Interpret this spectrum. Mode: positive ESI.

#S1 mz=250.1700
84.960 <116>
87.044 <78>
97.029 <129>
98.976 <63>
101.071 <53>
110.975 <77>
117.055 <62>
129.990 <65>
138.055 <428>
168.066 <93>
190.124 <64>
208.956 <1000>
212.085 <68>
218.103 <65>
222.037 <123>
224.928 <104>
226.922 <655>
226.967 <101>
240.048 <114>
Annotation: Low-mass fragments fit 101.071 C4H9N2O+. No confident formula. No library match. It comes off at 0.9 min.

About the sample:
Source given for the study: environmental samples
Instrument: Q Exactive
Sample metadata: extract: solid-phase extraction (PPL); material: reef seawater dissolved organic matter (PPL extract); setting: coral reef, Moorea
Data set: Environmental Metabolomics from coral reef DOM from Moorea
